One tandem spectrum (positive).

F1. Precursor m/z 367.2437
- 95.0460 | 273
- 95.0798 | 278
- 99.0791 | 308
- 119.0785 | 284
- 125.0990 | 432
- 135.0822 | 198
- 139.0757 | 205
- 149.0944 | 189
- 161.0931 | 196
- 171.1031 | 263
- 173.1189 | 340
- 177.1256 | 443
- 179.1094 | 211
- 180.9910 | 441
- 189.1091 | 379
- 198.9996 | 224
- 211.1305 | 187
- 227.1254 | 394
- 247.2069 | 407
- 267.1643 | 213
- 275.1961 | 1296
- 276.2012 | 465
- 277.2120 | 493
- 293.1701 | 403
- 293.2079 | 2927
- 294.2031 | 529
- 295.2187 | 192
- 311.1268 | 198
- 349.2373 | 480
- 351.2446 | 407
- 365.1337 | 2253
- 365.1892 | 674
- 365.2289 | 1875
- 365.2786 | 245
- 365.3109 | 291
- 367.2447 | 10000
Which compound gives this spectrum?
Best ion formula, uncertain: C19H36NaO5+. The call may need more than this one scan. Retention 5.3 min.
Fragment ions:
95.0460 = C4H8NaO+
99.0791 = C6H11O+
135.0822 = C9H11O+
139.0757 = C8H11O2+
161.0931 = C9H14NaO+
171.1031 = C9H15O3+ loss of C10H21NaO2
173.1189 = C9H17O3+ loss of C10H19NaO2
211.1305 = C10H20NaO3+ loss of C9H16O2
247.2069 = C17H27O+ loss of C2H9NaO4
275.1961 = C16H28NaO2+ loss of C3H8O3
277.2120 = C16H30NaO2+ loss of C3H6O3
293.1701 = C15H26NaO4+ loss of C4H10O
293.2079 = C16H30NaO3+ loss of C3H6O2
349.2373 = C19H34NaO4+ loss of H2O
367.2447 = precursor
Candidates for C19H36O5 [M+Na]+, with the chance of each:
bempedoic acid, CC(C)(CCCCCC(O)CCCCCC(C)(C)C(=O)O)C(=O)O: 0.09
CCCCCCCCCC1OOC(CCCCCCCC(=O)O)O1 (in silico): 0.06
not listed: 0.85

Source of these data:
Organism: Homo sapiens
Mass spectrometer: maXis
Study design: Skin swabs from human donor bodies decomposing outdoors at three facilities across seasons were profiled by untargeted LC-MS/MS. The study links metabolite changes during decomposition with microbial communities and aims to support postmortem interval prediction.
Extract: 80% methanol
Clinical group: deceased
Material: skin swab
Method: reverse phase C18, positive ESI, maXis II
Treatment: decomposition of donor body outdoors
Data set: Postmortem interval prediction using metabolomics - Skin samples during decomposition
